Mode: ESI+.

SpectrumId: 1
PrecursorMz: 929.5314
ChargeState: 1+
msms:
- [911.5200, 6]
- [586.3212, 4]
- [425.2391, 11]
- [407.2279, 13]
- [370.2117, 46]
- [297.1436, 5]
- [212.1388, 100, "C10H18N3O2+"]
- [209.1284, 4, "C11H17N2O2+"]
- [195.1123, 5, "C10H15N2O2+"]
- [134.0961, 26, "C9H12N+"]
- [129.1020, 88, "C6H13N2O+"]
- [84.0812, 13, "C5H10N+"]
Likely formula C46H72N8O12 ([M+H]+, ion C46H73N8O12+). Confidence 0.80. tR 6.8 min.
Ranked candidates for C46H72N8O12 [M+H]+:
  CCCCCC(=O)NC(CC(=O)O)C(=O)NC1C(=O)NC(CCCCN)C(=O)NC2CCC(O)N(C2=O)C(C(C)CC)C(=O)N(C)C(Cc2ccccc2)C(=O)NC(C(C)C)C(=O)OC1C (in silico), p=0.14
  Cyanopeptolin B, CCCCCC(=O)NC(CC(=O)O)C(=O)NC1C(O)=NC(CCCCN)C(O)=NC2CCC(O)N(C2=O)C(CC(C)C)C(=O)N(C)C(Cc2ccccc2)C(O)=NC(C(C)C)C(=O)OC1C, p=0.12
  not listed, p=0.74

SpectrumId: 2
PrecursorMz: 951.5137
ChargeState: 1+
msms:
- [951.5118, 100, "C46H72N8NaO12+ (precursor)"]
- [933.4985, 28]
- [834.4397, 10]
- [818.1769, 5]
- [769.9756, 5]
- [766.4485, 6]
- [747.4443, 9]
- [738.4078, 10]
- [691.3558, 6]
- [673.3497, 6]
- [478.2649, 5]
- [259.0229, 5]
- [167.1514, 5, "C8H20N2Na+"]
- [165.0750, 5]
Likely formula C46H72N8O12 ([M+Na]+, ion C46H72N8NaO12+). Another ion of the same compound would help confirm this. Confidence 0.75. tR 6.8 min.

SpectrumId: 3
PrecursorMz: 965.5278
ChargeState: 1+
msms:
- [965.5294, 100, "C47H74N8NaO12+ (precursor)"]
- [947.5170, 24]
- [944.7996, 2]
- [866.4464, 3]
- [848.4417, 9, "C43H63N5NaO11+"]
- [752.4278, 18]
- [747.4984, 3]
- [734.4230, 2]
- [705.3752, 4]
- [687.3706, 8]
- [669.3876, 3]
- [635.3500, 4]
- [555.4767, 2, "C37H63O3+"]
- [509.2729, 3]
Likely formula C47H74N8O12 ([M+Na]+, ion C47H74N8NaO12+). Another ion of the same compound would help confirm this. Confidence 0.81. tR 6.9 min.

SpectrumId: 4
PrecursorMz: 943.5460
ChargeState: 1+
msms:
- [943.5450, 9, "C47H75N8O12+ (precursor)"]
- [439.2542, 13]
- [421.2434, 13, "C20H37O9+"]
- [370.2116, 26]
- [226.1544, 100, "C11H20N3O2+"]
- [143.1176, 97, "C7H15N2O+"]
- [134.0962, 15, "C9H12N+"]
- [98.0966, 7, "C6H12N+"]
- [84.0812, 4, "C5H10N+"]
Likely formula C47H74N8O12 ([M+H]+, ion C47H75N8O12+). Confidence 0.87. tR 6.9 min.

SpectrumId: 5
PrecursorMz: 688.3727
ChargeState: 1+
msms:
- [473.2746, 5]
- [305.2314, 31, "C16H33O5+"]
- [287.2211, 16, "C16H31O4+"]
- [269.2105, 34, "C16H29O3+"]
- [241.2155, 100, "C15H29O2+"]
- [223.2054, 14, "C15H27O+"]
- [205.1948, 10, "C15H25+"]
- [205.0701, 15, "C8H13O6+"]
- [187.0595, 11, "C8H11O5+"]
- [127.0388, 11, "C6H7O3+"]
- [123.1167, 6, "C9H15+"]
- [109.1013, 6, "C8H13+"]
- [109.0285, 7, "C6H5O2+"]
- [85.0287, 4, "C4H5O2+"]
Tentatively CC(=O)OCC1OC(OCC(O)CCCCCCCCCCCCC(O)C(=O)O)C(O)C(O)C1OC1OC(CO)C(O)C(O)C1O or a related isomer (C30H54O16, [M+NH4]+). Confidence 0.51. tR 6.9 min.
Ranked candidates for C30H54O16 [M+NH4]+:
  CC(=O)OCC1OC(OCCC(O)CCCCCCCCCCCC(O)C(=O)O)C(O)C(O)C1OC1OC(CO)C(O)C(O)C1O, p=0.16
  CC(=O)OCC1OC(OCC(O)CCCCCCCCCCCCC(O)C(=O)O)C(O)C(O)C1OC1OC(CO)C(O)C(O)C1O, p=0.07
  CC(=O)OCC1OC(OC(CCCCCCCCCCCC(CO)OC2OC(CO)C(O)C(O)C2O)CC(=O)O)C(O)C(O)C1O, p=0.04
  not listed, p=0.73

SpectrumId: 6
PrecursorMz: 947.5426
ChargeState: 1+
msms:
- [929.5309, 81]
- [812.4543, 33, "C41H62N7O10+"]
- [794.4396, 16]
- [599.3551, 18]
- [498.3114, 16, "C32H40N3O2+"]
- [425.2393, 25]
- [370.2113, 100, "C19H26N6O2+•"]
- [245.1642, 34, "C15H21N2O+"]
- [230.1489, 38]
- [209.1278, 87, "C11H17N2O2+"]
- [181.1327, 27, "C10H17N2O+"]
- [134.0962, 36, "C9H12N+"]
- [129.1020, 64, "C6H13N2O+"]
- [84.0811, 47, "C5H10N+"]
Ion formula probably C46H75N8O13+. Another ion of the same compound would help confirm this. Confidence 0.78. tR 7.0 min.

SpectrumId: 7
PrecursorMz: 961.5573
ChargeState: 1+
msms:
- [943.5462, 100]
- [826.4695, 19, "C42H64N7O10+"]
- [730.4484, 29]
- [665.3852, 25]
- [613.3677, 9, "C27H49N8O8+"]
- [439.2524, 9]
- [370.2115, 37, "C19H26N6O2+•"]
- [258.1483, 12, "C16H20NO2+"]
- [244.1647, 22]
- [209.1280, 20, "C11H17N2O2+"]
- [181.1324, 8]
- [143.1176, 49, "C7H15N2O+"]
- [134.0963, 11, "C9H12N+"]
- [98.0966, 18, "C6H12N+"]
Ion formula probably C47H77N8O13+. Another ion of the same compound would help confirm this. Confidence 0.83. tR 7.1 min.

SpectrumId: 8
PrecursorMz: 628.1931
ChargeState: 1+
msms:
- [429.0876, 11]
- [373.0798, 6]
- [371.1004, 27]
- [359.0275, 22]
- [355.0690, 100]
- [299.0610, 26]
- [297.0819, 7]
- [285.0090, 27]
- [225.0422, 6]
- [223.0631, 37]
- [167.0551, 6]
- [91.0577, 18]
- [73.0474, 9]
Reads as siloxane background ion. Confidence 0.95. tR 7.5 min.

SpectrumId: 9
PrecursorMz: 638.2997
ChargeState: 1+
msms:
- [363.1630, 4]
- [345.1534, 11]
- [277.1278, 5, "C12H21O7+"]
- [259.1169, 21, "C12H19O6+"]
- [241.1064, 14, "C12H17O5+"]
- [191.0907, 5, "C8H15O5+"]
- [173.0804, 17, "C8H13O4+"]
- [155.0698, 88, "C8H11O3+"]
- [87.0444, 10, "C4H7O2+"]
- [69.0340, 100, "C4H5O+"]
[M+NH4]+ of C28H44O15, probably CC(O)CC(=O)OC(C)CC(=O)OC(C)CC(=O)OC(C)CC(=O)OC(C)CC(=O)OC(C)CC(=O)OC(C)CC(=O)O. Confidence 0.78. tR 7.6 min.
Ranked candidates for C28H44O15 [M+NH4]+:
  CC(O)CC(=O)OC(C)CC(=O)OC(C)CC(=O)OC(C)CC(=O)OC(C)CC(=O)OC(C)CC(=O)OC(C)CC(=O)O, p=0.78
  not listed, p=0.22

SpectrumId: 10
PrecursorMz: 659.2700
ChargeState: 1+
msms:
- [422.2062, 13, "C21H30N2O7+•"]
- [399.1178, 29, "C20H19N2O7+"]
- [373.1385, 10, "C19H21N2O6+"]
- [339.0963, 10]
- [287.1383, 5, "C16H19N2O3+"]
- [269.1277, 100, "C16H17N2O2+"]
- [243.1485, 6, "C15H19N2O+"]
- [59.0498, 4, "C3H7O+"]
Likely formula C35H38N4O9 ([M+H]+, ion C35H39N4O9+). Confidence 0.86. tR 7.7 min.

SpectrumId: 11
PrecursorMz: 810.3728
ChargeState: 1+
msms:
- [345.1534, 11]
- [259.1169, 15, "C12H19O6+"]
- [241.1063, 15, "C12H17O5+"]
- [173.0804, 11, "C8H13O4+"]
- [155.0699, 98, "C8H11O3+"]
- [87.0444, 6, "C4H7O2+"]
- [69.0340, 100, "C4H5O+"]
[M+NH4]+ of C36H56O19, probably CC(O)CC(=O)OC(C)CC(=O)OC(C)CC(=O)OC(C)CC(=O)OC(C)CC(=O)OC(C)CC(=O)OC(C)CC(=O)OC(C)CC(=O)OC(C)CC(=O)O. Likely class: Carboxylic acids and derivatives. Confidence 0.73. tR 7.7 min.
Ranked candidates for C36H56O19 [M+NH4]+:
  CC(O)CC(=O)OC(C)CC(=O)OC(C)CC(=O)OC(C)CC(=O)OC(C)CC(=O)OC(C)CC(=O)OC(C)CC(=O)OC(C)CC(=O)OC(C)CC(=O)O, p=0.73
  not listed, p=0.27

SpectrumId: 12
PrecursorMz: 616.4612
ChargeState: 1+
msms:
- [233.1741, 9, "C12H25O4+"]
- [175.1325, 26, "C9H19O3+"]
- [117.0910, 67, "C6H13O2+"]
- [115.0753, 5, "C6H11O2+"]
- [59.0498, 100, "C3H7O+"]
- [57.0342, 7, "C3H5O+"]
[M+NH4]+ of C30H62O11, probably PPG (10), CC(O)COC(C)COC(C)COC(C)COC(C)COC(C)COC(C)COC(C)COC(C)COC(C)CO. Likely class: Organooxygen compounds. Confidence 0.81. tR 7.8 min.
Ranked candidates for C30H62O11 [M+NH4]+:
  PPG (10), CC(O)COC(C)COC(C)COC(C)COC(C)COC(C)COC(C)COC(C)COC(C)COC(C)CO, p=0.81
  CC(O)COC(C)COC(C)COC(C)COC(C)COCC(C)OCC(C)OCC(C)OCC(C)OCC(C)O, p=0.06
  not listed, p=0.13

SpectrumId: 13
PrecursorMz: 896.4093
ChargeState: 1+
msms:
- [431.1890, 4]
- [345.1533, 11]
- [327.1429, 6]
- [259.1167, 13, "C12H19O6+"]
- [241.1063, 20, "C12H17O5+"]
- [173.0803, 12, "C8H13O4+"]
- [155.0698, 100, "C8H11O3+"]
- [87.0443, 6, "C4H7O2+"]
- [69.0340, 91, "C4H5O+"]
[M+NH4]+ of C40H62O21, probably CC(O)CC(=O)OC(C)CC(=O)OC(C)CC(=O)OC(C)CC(=O)OC(C)CC(=O)OC(C)CC(=O)OC(C)CC(=O)OC(C)CC(=O)OC(C)CC(=O)OC(C)CC(=O)O. Confidence 0.74. tR 7.8 min.
Ranked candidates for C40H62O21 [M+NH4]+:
  CC(O)CC(=O)OC(C)CC(=O)OC(C)CC(=O)OC(C)CC(=O)OC(C)CC(=O)OC(C)CC(=O)OC(C)CC(=O)OC(C)CC(=O)OC(C)CC(=O)OC(C)CC(=O)O, p=0.74
  not listed, p=0.26

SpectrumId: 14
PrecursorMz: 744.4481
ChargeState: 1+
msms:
- [603.5323, 28]
- [299.0611, 8, "C9H15O11+"]
- [269.1526, 24]
- [177.1118, 24, "C8H17O4+"]
- [165.0908, 9, "C10H13O2+"]
- [149.0959, 8, "C10H13O+"]
- [147.0797, 14, "C10H11O+"]
- [133.0857, 75, "C6H13O3+"]
- [131.0854, 10, "C10H11+"]
- [131.0701, 10, "C6H11O3+"]
- [121.0647, 67, "C8H9O+"]
- [105.0699, 54, "C8H9+"]
- [89.0600, 100, "C4H9O2+"]
- [87.0445, 19, "C4H7O2+"]
Likely formula C38H62O13 ([M+NH4]+, ion C38H66NO13+). Confidence 0.87. tR 7.9 min.

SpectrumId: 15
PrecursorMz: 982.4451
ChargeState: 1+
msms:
- [359.0269, 5]
- [355.0693, 5]
- [345.1539, 11, "C16H25O8+"]
- [327.1430, 6, "C16H23O7+"]
- [299.0607, 9, "C9H15O11+"]
- [259.1170, 12, "C12H19O6+"]
- [241.1068, 19, "C12H17O5+"]
- [239.0940, 6]
- [173.0805, 9, "C8H13O4+"]
- [155.0699, 100, "C8H11O3+"]
- [87.0443, 4, "C4H7O2+"]
- [69.0340, 88, "C4H5O+"]
Likely formula C44H68O23 ([M+NH4]+, ion C44H72NO23+). Confidence 0.90. tR 7.9 min.
Ranked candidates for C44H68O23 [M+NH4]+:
  CC(O)CC(=O)OC(C)CC(=O)OC(C)CC(=O)OC(C)CC(=O)OC(C)CC(=O)OC(C)CC(=O)OC(C)CC(=O)OC(C)CC(=O)OC(C)CC(=O)OC(C)CC(=O)OC(C)CC(=O)O (in silico), p=0.19
  not listed, p=0.81

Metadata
Species: Microcystis aeruginosa
MS platform: Orbitrap Fusion
Study design: Cobalamin chemotyping of cyanobacterial cultures: Microcystis aeruginosa strains PCC7806 and PCC9806 are analysed for cobalamin (vitamin B12) and related corrinoids. Spirulina and a vitamin B12 standard are included for comparison.
Sample metadata: strain: PCC7806; material: cyanobacterial culture
Project: Microcystis cobalamin chemotyping
